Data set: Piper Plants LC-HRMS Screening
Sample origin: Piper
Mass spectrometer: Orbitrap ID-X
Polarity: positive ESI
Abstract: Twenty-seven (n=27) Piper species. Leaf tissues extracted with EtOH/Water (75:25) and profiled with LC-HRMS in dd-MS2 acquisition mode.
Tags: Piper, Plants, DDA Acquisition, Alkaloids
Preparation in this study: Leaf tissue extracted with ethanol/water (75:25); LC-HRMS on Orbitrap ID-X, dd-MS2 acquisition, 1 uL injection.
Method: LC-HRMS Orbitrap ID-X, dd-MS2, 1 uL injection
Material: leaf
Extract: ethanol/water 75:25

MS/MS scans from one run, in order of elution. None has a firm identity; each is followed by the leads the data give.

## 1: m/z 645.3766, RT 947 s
> 89.0593(0.306)
> 90.0626(0.056)
> 133.0854(0.124)
> 134.0891(0.042)
> 192.0388(0.052)
> 233.0777(0.048) C11H14NaO4+
> 427.1720(0.040) C22H28NaO7+
> 441.1180(0.035)
> 441.1881(1.000) C23H30NaO7+
> 645.3751(0.122) precursor
Assignment: Best ion formula, uncertain: C38H54NaO7+. Estimated probability 0.63.

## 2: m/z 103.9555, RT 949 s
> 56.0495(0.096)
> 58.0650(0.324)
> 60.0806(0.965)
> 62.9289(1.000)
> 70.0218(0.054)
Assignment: No annotation.

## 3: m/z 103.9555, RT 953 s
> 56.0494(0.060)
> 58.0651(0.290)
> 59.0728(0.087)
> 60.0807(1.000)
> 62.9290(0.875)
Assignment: Not annotated.

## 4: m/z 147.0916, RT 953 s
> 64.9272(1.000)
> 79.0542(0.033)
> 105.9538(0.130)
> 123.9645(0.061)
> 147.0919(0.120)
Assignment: Best ion formula, uncertain: C9H11N2+. This spectrum alone may not be enough to confirm it. Much of the strong signal is not assigned to this ion.

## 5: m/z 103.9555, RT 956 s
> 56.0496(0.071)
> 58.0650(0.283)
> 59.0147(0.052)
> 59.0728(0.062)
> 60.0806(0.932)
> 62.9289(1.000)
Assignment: No confident match or formula.

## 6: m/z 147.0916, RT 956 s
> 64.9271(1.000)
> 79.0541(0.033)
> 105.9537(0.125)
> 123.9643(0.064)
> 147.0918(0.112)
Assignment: Best ion formula, uncertain: C9H11N2+. This spectrum alone may not be enough to confirm it. Much of the strong signal is not assigned to this ion.

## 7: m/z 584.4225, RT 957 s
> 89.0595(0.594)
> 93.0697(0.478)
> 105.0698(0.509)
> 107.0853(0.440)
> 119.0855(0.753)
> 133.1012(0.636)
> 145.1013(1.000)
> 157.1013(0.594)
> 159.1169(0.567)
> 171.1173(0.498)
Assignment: By mass alone: 159.1169 C12H15+, 157.1013 C12H13+, 145.1013 C11H13+, 133.1012 C10H13+, 119.0855 C9H11+, 107.0853 C8H11+, 105.0698 C8H9+, 93.0697 C7H9+, 89.0595 C4H9O2+.

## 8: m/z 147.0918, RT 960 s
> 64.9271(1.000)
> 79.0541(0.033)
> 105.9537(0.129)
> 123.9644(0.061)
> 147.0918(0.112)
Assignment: Best ion formula, uncertain: C9H11N2+. This spectrum alone may not be enough to confirm it. Much of the strong signal is not assigned to this ion.

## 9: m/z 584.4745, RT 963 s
> 89.0596(0.854) C4H9O2+
> 105.0698(0.492) C8H9+
> 119.0856(0.696) C9H11+
> 121.1012(0.505) C9H13+
> 133.1013(0.532) C10H13+
> 145.1014(1.000) C11H13+
> 157.1014(0.652) C12H13+
> 159.1170(0.534) C12H15+
> 160.0884(0.546) C11H12O+•
> 171.1172(0.499) C13H15+
Assignment: Tentatively CCCCCCCCCCCCCCOCCOCCOCCOCCOCCOCCOCCOCCO or a related isomer (C30H62O9, [M+NH4]+). A better scan would help confirm this. Estimated probability 0.52.
Ranked candidates for C30H62O9 [M+NH4]+: CCCCCCCCCCCCCCOCCOCCOCCOCCOCCOCCOCCOCCO: 52% | CCCCCCCCCCCCOCC(C)OCC(C)OCCOCCOCCOCCOCCOCCO: 5% | something else: 43%

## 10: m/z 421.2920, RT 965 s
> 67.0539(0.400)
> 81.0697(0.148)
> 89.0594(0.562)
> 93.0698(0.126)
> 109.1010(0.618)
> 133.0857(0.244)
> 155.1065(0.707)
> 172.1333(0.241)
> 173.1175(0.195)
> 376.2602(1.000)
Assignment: By mass alone: 173.1175 C9H17O3+, 172.1333 C9H18NO2+, 155.1065 C9H15O2+, 133.0857 C6H13O3+, 109.1010 C8H13+, 93.0698 C7H9+, 89.0594 C4H9O2+, 81.0697 C6H9+, 67.0539 C5H7+.

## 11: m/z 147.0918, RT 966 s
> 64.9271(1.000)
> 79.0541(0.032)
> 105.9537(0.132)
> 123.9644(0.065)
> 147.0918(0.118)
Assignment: Best ion formula, uncertain: C9H11N2+. This spectrum alone may not be enough to confirm it. Much of the strong signal is not assigned to this ion.

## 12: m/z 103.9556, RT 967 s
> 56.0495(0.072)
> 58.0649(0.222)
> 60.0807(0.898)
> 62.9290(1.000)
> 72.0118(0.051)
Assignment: Unassigned.

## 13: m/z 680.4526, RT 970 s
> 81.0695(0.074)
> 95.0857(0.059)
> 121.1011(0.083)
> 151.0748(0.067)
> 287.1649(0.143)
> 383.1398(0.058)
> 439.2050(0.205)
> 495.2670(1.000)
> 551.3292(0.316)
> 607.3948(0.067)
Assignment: By mass alone: 121.1011 C9H13+, 95.0857 C7H11+, 81.0695 C6H9+.

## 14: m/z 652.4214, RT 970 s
> 81.0702(0.344) C6H9+
> 95.0861(0.260) C7H11+
> 109.1018(0.273) C8H13+
> 121.1019(0.462) C9H13+
> 151.0766(0.226)
> 221.1200(0.211) C16H15N+•
> 246.1273(0.215) C18H16N+
> 255.1405(0.223)
> 271.1351(0.212) C20H17N+•
> 287.1671(1.000) C21H21N+•
Assignment: Best ion formula, uncertain: C39H58NO7+. Estimated probability 0.82.

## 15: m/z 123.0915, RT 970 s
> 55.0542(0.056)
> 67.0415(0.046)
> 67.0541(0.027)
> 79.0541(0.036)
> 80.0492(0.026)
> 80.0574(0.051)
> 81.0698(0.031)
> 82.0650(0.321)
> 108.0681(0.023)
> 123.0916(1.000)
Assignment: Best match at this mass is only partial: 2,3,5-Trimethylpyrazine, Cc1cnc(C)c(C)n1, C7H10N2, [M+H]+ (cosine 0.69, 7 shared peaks). Formula candidates: C7H11N2+ (81% of fragment height). If right, neutral C7H10N2, [M+H]+. Assuming C7H11N2+: fragments: 82.0650 C5H8N+, 81.0698 C6H9+, 80.0492 C5H6N+, 79.0541 C6H7+, 67.0541 C5H7+, 55.0542 C4H7+.

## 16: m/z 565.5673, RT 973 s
> 281.2952(0.166) C18H37N2+
> 282.2791(1.000) C18H36NO+
> 299.3061(0.087) C18H39N2O+
> 309.3262(0.175) C20H41N2+
> 310.3103(0.934) C20H40NO+
> 327.3365(0.082) C20H43N2O+
Assignment: Likely N-[2-(hexadecanoylamino)ethyl]octadecanamide, CCCCCCCCCCCCCCCCCC(=O)NCCNC(=O)CCCCCCCCCCCCCCC or a close isomer (C36H72N2O2, [M+H]+). Class: Fatty Acyls. Estimated probability 0.73.
Ranked candidates for C36H72N2O2 [M+H]+: N-[2-(hexadecanoylamino)ethyl]octadecanamide, CCCCCCCCCCCCCCCCCC(=O)NCCNC(=O)CCCCCCCCCCCCCCC: 73% | something else: 27%

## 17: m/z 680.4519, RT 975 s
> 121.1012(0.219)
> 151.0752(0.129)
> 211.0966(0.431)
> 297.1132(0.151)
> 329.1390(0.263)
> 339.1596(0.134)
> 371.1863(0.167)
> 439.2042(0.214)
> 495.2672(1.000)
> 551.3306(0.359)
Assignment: By mass alone: 151.0752 C9H11O2+, 121.1012 C9H13+.

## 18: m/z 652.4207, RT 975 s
> 81.0699(0.932) C6H9+
> 95.0855(0.782) C7H11+
> 121.1012(0.621) C9H13+
> 151.0755(0.957) C9H11O2+
> 189.0912(0.532) C12H13O2+
> 211.0968(1.000) C11H15O4+
> 287.1649(0.790) C18H23O3+
> 297.1123(0.691) C18H17O4+
> 329.1386(0.976) C19H21O5+
> 339.1589(0.484) C21H23O4+
Assignment: Best ion formula, uncertain: C39H58NO7+. A better scan would help confirm this. Estimated probability 0.80.

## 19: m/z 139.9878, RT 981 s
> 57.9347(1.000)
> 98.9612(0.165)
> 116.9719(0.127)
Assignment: Likely inorganic or metal-containing ion. Estimated probability 0.80.

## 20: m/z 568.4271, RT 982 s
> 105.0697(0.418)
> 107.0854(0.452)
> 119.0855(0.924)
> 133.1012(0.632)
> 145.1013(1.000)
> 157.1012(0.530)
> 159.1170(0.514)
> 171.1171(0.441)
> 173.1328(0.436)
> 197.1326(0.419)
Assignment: Formula candidates: C38H54N3O+ (100% of fragment height). By mass alone: 173.1328 C13H17+, 171.1171 C13H15+, 159.1170 C12H15+, 157.1012 C12H13+, 145.1013 C11H13+, 133.1012 C10H13+, 119.0855 C9H11+, 107.0854 C8H11+, 105.0697 C8H9+.

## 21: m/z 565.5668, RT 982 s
> 281.2957(0.192) C18H37N2+
> 282.2793(1.000) C18H36NO+
> 299.3059(0.105) C18H39N2O+
> 309.3264(0.189) C20H41N2+
> 310.3105(0.983) C20H40NO+
> 327.3368(0.078) C20H43N2O+
Assignment: Likely N-[2-(hexadecanoylamino)ethyl]octadecanamide, CCCCCCCCCCCCCCCCCC(=O)NCCNC(=O)CCCCCCCCCCCCCCC or a close isomer (C36H72N2O2, [M+H]+). Estimated probability 0.73.
Ranked candidates for C36H72N2O2 [M+H]+: N-[2-(hexadecanoylamino)ethyl]octadecanamide, CCCCCCCCCCCCCCCCCC(=O)NCCNC(=O)CCCCCCCCCCCCCCC: 73% | something else: 27%

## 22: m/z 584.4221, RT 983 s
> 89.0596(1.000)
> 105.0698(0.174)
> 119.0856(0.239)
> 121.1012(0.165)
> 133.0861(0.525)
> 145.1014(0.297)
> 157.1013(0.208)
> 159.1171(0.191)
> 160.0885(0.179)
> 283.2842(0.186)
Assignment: By mass alone: 159.1171 C12H15+, 157.1013 C12H13+, 145.1014 C11H13+, 133.0861 C6H13O3+, 121.1012 C9H13+, 119.0856 C9H11+, 105.0698 C8H9+, 89.0596 C4H9O2+.

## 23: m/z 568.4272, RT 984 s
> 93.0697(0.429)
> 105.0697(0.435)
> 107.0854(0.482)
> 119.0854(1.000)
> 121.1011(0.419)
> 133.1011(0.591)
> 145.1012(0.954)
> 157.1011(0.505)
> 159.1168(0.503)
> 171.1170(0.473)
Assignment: Formula candidates: C38H54N3O+ (100% of fragment height). By mass alone: 171.1170 C13H15+, 159.1168 C12H15+, 157.1011 C12H13+, 145.1012 C11H13+, 133.1011 C10H13+, 121.1011 C9H13+, 119.0854 C9H11+, 107.0854 C8H11+, 105.0697 C8H9+, 93.0697 C7H9+.

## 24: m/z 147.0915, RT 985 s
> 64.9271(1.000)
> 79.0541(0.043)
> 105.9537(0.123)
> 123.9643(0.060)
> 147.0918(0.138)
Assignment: Best ion formula, uncertain: C9H11N2+. This spectrum alone may not be enough to confirm it. Much of the strong signal is not assigned to this ion.

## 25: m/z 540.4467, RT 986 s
> 87.0439(0.050) C4H7O2+
> 89.0595(1.000)
> 103.0387(0.031)
> 133.0859(0.539)
> 177.1124(0.067)
> 283.2836(0.115)
> 284.2871(0.126)
> 285.2892(0.046)
Assignment: Tentatively CCCCCCCCCCCCCCOCCOCCOCCOCCOCCOCCOCCO or a related isomer (C28H58O8, [M+NH4]+). A better scan would help confirm this. Estimated probability 0.55.
Ranked candidates for C28H58O8 [M+NH4]+: CCCCCCCCCCCCCCOCCOCCOCCOCCOCCOCCOCCO: 55% | something else: 45%

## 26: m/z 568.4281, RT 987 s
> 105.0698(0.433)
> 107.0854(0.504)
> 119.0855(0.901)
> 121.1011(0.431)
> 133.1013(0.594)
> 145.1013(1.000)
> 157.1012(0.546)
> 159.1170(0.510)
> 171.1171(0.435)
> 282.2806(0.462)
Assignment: Formula candidates: C36H59NO2P+ (95% of fragment height). By mass alone: 171.1171 C13H15+, 159.1170 C12H15+, 157.1012 C12H13+, 145.1013 C11H13+, 133.1013 C10H13+, 121.1011 C9H13+, 119.0855 C9H11+, 107.0854 C8H11+, 105.0698 C8H9+.

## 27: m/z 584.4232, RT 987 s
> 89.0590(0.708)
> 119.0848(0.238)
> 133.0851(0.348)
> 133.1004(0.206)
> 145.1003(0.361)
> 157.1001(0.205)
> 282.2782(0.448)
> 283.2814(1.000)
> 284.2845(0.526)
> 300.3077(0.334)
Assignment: No confident match or formula.

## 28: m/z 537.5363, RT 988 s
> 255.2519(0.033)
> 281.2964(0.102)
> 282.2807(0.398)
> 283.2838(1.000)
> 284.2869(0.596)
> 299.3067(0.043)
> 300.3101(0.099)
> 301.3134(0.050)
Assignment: Best ion formula, uncertain: C34H69N2O2+. Much of the strong signal is not assigned to this ion.

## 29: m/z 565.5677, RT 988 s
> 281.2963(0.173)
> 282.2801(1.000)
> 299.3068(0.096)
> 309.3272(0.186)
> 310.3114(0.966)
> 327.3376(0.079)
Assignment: Composition C36H73N2O2+; not identified further.

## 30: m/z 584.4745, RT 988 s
> 89.0591(0.548) C4H9O2+
> 119.0848(0.187) C9H11+
> 133.0851(0.278) C6H13O3+
> 145.1004(0.217) C11H13+
> 281.2936(0.168)
> 282.2785(0.463) C18H36NO+
> 283.2815(1.000)
> 284.2844(0.488)
> 300.3075(0.301)
> 301.3106(0.167) C19H41O2+
Assignment: Composition C30H66NO9+; not identified further. A better scan would help confirm this. Estimated probability 0.92.
